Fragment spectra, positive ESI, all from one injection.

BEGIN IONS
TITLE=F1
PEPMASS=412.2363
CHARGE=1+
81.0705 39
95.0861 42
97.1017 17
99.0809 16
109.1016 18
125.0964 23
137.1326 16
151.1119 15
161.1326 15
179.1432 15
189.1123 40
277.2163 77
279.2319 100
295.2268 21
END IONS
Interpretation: Ion formula probably C18H38NO7S+. Estimated probability 0.72. Retention time: 5.6 min.
Fragment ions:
81.0705: C6H9+
95.0861: C7H11+
97.1017: C7H13+
99.0809: C6H11O+
109.1016: C8H13+
125.0964: C8H13O+
137.1326: C10H17+
151.1119: C10H15O+
161.1326: C12H17+
179.1432: C12H19O+
189.1123: C9H17O4+

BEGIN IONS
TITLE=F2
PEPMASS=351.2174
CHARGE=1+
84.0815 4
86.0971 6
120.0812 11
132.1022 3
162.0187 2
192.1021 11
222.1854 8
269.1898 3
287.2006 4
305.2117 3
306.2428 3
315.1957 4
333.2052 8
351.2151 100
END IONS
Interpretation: Neutral losses: 2 H2O to 315.1957, CH2O2 to 305.2117. Small ions: 132.1022 C6H14NO2+, 120.0812 C8H10N+, 86.0971 C5H12N+, 84.0815 C5H10N+. Retention time: 5.9 min.

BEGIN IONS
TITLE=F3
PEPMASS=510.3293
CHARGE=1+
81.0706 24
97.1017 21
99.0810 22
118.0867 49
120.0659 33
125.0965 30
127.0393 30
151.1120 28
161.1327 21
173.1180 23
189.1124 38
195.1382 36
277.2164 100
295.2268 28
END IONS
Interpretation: Composition C24H48NO10+; not identified further. A better scan would help confirm this. Estimated probability 0.92. Retention time: 6.0 min.
Fragment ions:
81.0706: C6H9+
97.1017: C7H13+
99.0810: C6H11O+
125.0965: C8H13O+
127.0393: C6H7O3+
151.1120: C10H15O+
161.1327: C12H17+
173.1180: C9H17O3+
189.1124: C9H17O4+
195.1382: C12H19O2+
277.2164: C18H29O2+

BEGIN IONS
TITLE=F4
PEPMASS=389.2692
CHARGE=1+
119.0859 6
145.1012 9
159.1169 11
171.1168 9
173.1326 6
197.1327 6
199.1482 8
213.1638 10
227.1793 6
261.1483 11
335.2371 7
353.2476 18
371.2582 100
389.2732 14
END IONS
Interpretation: Composition C24H37O4+; not identified further. A better scan would help confirm this. Estimated probability 0.97. Retention time: 6.2 min.
Fragment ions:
119.0859: C9H11+
145.1012: C11H13+
159.1169: C12H15+
171.1168: C13H15+
173.1326: C13H17+
197.1327: C15H17+
199.1482: C15H19+
213.1638: C16H21+
227.1793: C17H23+
261.1483: C16H21O3+
335.2371: C24H31O+ loss of 3 H2O
353.2476: C24H33O2+ loss of 2 H2O
371.2582: C24H35O3+ loss of H2O
389.2732: C24H37O4+ precursor

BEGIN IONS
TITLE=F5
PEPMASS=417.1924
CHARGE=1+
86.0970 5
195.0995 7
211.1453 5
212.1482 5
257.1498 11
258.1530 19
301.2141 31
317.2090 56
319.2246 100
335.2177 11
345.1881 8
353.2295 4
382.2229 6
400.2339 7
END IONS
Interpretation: Ion C18H34NaO7S+, likely [M+Na]+ of C18H34O7S; structure open. A better scan would help confirm this. Estimated probability 0.72. Retention time: 5.6 min.
Fragment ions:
195.0995: C9H16NaO3+
319.2246: C18H32NaO3+ loss of H2O4S
345.1881: C15H30NaO7+ loss of C3H4S

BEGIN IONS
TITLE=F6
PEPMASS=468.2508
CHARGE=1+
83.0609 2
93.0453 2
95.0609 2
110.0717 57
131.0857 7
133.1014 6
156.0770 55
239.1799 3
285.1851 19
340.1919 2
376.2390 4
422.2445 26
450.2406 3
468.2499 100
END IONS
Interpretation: Ion C26H34N3O5+, likely [M+H]+ of C26H33N3O5; structure open. Estimated probability 0.73. Retention time: 5.7 min.
Fragment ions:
83.0609: C4H7N2+
95.0609: C5H7N2+
110.0717: C5H8N3+
131.0857: C10H11+
133.1014: C10H13+
156.0770: C6H10N3O2+
239.1799: C18H23+
285.1851: C19H25O2+
340.1919: C21H26NO3+
376.2390: C24H30N3O+ loss of C2H4O4
422.2445: C25H32N3O3+ loss of CH2O2
450.2406: C26H32N3O4+ loss of H2O
468.2499: C26H34N3O5+ precursor

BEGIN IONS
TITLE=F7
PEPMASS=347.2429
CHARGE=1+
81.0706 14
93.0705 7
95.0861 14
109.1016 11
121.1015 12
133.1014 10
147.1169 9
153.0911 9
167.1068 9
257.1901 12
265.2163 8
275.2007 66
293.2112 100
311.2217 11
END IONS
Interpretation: Ion C18H35O6+, likely [M+H]+ of C18H34O6; structure open. Likely class: Fatty Acyls. Estimated probability 0.99. Retention time: 6.3 min.
Fragment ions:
81.0706: C6H9+
93.0705: C7H9+
95.0861: C7H11+
109.1016: C8H13+
121.1015: C9H13+
133.1014: C10H13+
147.1169: C11H15+
153.0911: C9H13O2+
167.1068: C10H15O2+
257.1901: C18H25O+ loss of H10O5
265.2163: C17H29O2+ loss of CH6O4
275.2007: C18H27O2+ loss of H8O4
293.2112: C18H29O3+ loss of 3 H2O
311.2217: C18H31O4+ loss of 2 H2O
Ranked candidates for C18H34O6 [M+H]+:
Phloionic acid, O=C(O)CCCCCCCC(O)C(O)CCCCCCCC(=O)O: 0.30
not listed: 0.70

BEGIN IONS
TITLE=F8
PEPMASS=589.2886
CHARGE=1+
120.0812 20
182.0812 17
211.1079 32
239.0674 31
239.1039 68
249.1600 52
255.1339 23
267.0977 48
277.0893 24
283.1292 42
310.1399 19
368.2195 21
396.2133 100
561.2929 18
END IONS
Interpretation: Ion formula probably C29H41N4O9+. Estimated probability 0.50. Retention time: 5.7 min.
Fragment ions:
120.0812: C8H10N+
182.0812: C9H12NO3+
211.1079: C10H15N2O3+
239.0674: C10H11N2O5+
239.1039: C11H15N2O4+
249.1600: C14H21N2O2+
255.1339: C12H19N2O4+
267.0977: C12H15N2O5+
277.0893: C21H11N+•
283.1292: C13H19N2O5+
310.1399: C14H20N3O5+
368.2195: C18H30N3O5+
396.2133: C19H30N3O6+
561.2929: C28H41N4O8+ loss of CO

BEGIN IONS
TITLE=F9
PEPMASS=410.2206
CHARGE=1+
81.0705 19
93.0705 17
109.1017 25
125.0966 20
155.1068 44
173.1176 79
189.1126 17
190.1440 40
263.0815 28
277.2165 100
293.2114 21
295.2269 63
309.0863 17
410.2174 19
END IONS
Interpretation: Small ions: 173.1176 C9H17O3+, 125.0966 C8H13O+, 109.1017 C8H13+, 93.0705 C7H9+, 81.0705 C6H9+. Retention time: 6.0 min.

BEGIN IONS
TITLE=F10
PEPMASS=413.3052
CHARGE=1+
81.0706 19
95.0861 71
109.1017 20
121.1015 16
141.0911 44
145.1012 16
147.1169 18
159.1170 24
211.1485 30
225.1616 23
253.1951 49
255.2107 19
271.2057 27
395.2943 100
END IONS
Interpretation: Neutral losses: H2O to 395.2943. Small ions: 159.1170 C12H15+, 147.1169 C11H15+, 145.1012 C11H13+, 121.1015 C9H13+, 109.1017 C8H13+, 95.0861 C7H11+, 81.0706 C6H9+. Retention time: 6.1 min.

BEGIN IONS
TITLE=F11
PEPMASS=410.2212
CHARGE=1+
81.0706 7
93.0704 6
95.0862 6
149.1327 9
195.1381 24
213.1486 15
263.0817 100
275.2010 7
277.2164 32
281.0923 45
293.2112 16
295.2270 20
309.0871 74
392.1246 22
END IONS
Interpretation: Small ions: 149.1327 C11H17+, 95.0862 C7H11+, 93.0704 C7H9+, 81.0706 C6H9+. Retention time: 5.9 min.

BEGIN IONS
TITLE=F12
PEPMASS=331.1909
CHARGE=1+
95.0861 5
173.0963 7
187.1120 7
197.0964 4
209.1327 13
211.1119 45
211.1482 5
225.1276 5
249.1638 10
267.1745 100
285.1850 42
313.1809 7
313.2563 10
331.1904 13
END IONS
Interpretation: [M+H]+ of C20H26O4; a weak lead is 15-Hydroxy-7-oxodehydroabietic acid, CC(C)(O)c1ccc2c(c1)C(=O)CC1C(C)(C(=O)O)CCCC21C or something close to it. Likely class: Prenol lipids. Estimated probability 0.67. Retention time: 5.7 min.
Fragment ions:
95.0861: C7H11+
173.0963: C12H13O+
187.1120: C13H15O+
197.0964: C14H13O+
209.1327: C16H17+
211.1119: C15H15O+
211.1482: C16H19+
225.1276: C16H17O+
249.1638: C19H21+ loss of CH6O4
267.1745: C19H23O+ loss of CH2O2 + H2O
285.1850: C19H25O2+ loss of CH2O2
313.1809: C20H25O3+ loss of H2O
331.1904: C20H27O4+ precursor
Ranked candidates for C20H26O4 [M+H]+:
15-Hydroxy-7-oxodehydroabietic acid, CC(C)(O)c1ccc2c(c1)C(=O)CC1C(C)(C(=O)O)CCCC21C: 0.24
C=C(CO)c1ccc2c(c1)C(O)CC1C(C)(C(=O)O)CCCC21C: 0.12
not listed: 0.64

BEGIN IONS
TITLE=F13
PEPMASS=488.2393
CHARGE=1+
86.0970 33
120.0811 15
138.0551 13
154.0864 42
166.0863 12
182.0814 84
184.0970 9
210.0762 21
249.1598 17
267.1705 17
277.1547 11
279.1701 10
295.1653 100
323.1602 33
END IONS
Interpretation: Formula candidates: C25H34N3O7+ 0.74. Top candidate: [M+H]+ of C25H33N3O7. Under C25H34N3O7+: fragments: 323.1602 C16H23N2O5+, 295.1653 C15H23N2O4+, 279.1701 C15H23N2O3+, 277.1547 C15H21N2O3+, 267.1705 C14H23N2O3+, 249.1598 C14H21N2O2+, 210.0762 C10H12NO4+, 184.0970 C9H14NO3+, 182.0814 C9H12NO3+, 166.0863 C9H12NO2+, 154.0864 C8H12NO2+, 138.0551 C7H8NO2+, 120.0811 C8H10N+, 86.0970 C5H12N+. Retention time: 6.1 min.

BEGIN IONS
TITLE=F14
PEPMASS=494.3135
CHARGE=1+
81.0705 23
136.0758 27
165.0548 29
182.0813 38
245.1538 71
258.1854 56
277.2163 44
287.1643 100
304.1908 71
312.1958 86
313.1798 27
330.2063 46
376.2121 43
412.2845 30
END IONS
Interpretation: Ion C27H44NO7+, likely [M+H]+ of C27H43NO7; structure open. Estimated probability 0.89. Retention time: 6.2 min.
Fragment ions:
81.0705: C6H9+
136.0758: C8H10NO+
165.0548: C9H9O3+
182.0813: C9H12NO3+
245.1538: C16H21O2+
258.1854: C17H24NO+
277.2163: C18H29O2+
287.1643: C18H23O3+
304.1908: C18H26NO3+
330.2063: C20H28NO3+
376.2121: C21H30NO5+
412.2845: C26H38NO3+ loss of CH6O4

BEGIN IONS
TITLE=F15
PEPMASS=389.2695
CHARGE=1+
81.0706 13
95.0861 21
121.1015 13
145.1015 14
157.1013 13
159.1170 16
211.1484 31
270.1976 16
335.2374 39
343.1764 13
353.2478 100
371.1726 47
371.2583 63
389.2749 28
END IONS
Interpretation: [M+H-2H2O]+ of C24H40O6; probably CC(CCC(=O)O)C1CCC2C3C(O)C(O)C4CC(O)CCC4(C)C3CC(O)C12C or a near isomer. Likely class: Steroids and steroid derivatives. Estimated probability 0.83. Retention time: 6.0 min.
Fragment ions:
81.0706: C6H9+
95.0861: C7H11+
121.1015: C9H13+
145.1015: C11H13+
157.1013: C12H13+
159.1170: C12H15+
211.1484: C16H19+
270.1976: C19H26O+•
335.2374: C24H31O+ loss of 3 H2O
353.2478: C24H33O2+ loss of 2 H2O
371.2583: C24H35O3+ loss of H2O
Ranked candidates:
3beta,7alpha,12alpha-Trihydroxychol-5-en-24-oic Acid, CC(CCC(=O)O)C1CCC2C3C(O)C=C4CC(O)CCC4(C)C3CC(O)C12C as [M+H-H2O]+: 0.11
CC(CCC(=O)O)C1CCC2C3C(O)C(O)C4CC(O)CCC4(C)C3CC(O)C12C as [M+H-2H2O]+: 0.05
CC(CCC(=O)O)C1CCC2C3C(=O)C(O)C4CC(O)CCC4(C)C3CCC12C as [M+H-H2O]+: 0.04
not listed: 0.80

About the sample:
Sample origin: Mus musculus
Acquired on: Q Exactive
Preparation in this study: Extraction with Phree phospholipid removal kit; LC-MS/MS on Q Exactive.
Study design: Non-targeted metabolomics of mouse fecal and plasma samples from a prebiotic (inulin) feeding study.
Run details: treatment: inulin prebiotic; material: feces; extract: Phree phospholipid removal kit
Study: Plasma and Fecal Samples
Repository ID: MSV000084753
